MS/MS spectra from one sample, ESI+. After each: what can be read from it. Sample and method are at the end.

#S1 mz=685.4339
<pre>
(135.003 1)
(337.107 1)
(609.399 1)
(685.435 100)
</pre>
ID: Ion formula probably C42H63NaO4P+. This ion alone may not settle the call. tR 708 s.

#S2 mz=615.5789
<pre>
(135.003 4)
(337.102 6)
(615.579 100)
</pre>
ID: Ion formula probably C38H76N2NaO2+. A better scan would help confirm this. tR 713 s.

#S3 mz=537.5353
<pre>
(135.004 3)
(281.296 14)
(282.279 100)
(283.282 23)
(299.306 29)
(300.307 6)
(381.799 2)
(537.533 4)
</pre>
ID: Tentatively N-[2-(hexadecanoylamino)ethyl]hexadecanamide, CCCCCCCCCCCCCCCC(=O)NCCNC(=O)CCCCCCCCCCCCCCC or a related isomer (C34H68N2O2, [M+H]+). Class: Fatty Acyls. tR 719 s.
Structure candidates for C34H68N2O2 [M+H]+, most likely first: N-[2-(hexadecanoylamino)ethyl]hexadecanamide, CCCCCCCCCCCCCCCC(=O)NCCNC(=O)CCCCCCCCCCCCCCC: 0.68 | none of these: 0.32
Peaks: 537.533 precursor | 299.306 C18H39N2O+ | 282.279 C18H36NO+ | 281.296 C18H37N2+

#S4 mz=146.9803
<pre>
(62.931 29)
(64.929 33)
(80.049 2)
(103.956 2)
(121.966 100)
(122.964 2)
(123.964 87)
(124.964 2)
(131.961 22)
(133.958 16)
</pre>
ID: Reads as inorganic or metal-containing ion. tR 790 s.

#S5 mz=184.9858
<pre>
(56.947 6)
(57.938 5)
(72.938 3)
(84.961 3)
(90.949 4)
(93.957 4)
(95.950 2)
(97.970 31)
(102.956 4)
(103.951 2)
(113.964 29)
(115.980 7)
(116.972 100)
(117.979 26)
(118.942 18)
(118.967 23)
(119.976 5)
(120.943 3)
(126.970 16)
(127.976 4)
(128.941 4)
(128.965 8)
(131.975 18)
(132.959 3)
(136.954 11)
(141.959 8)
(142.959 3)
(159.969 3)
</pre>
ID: Reads as inorganic or metal-containing ion. tR 797 s.

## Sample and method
Source given for the study: food metagenome
Mass spectrometer: maXis
Material: food and beverage
Extract: ethanol
Method: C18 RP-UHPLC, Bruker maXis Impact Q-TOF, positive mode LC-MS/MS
Title: Global Foodomics dataset 3500
Tags: food
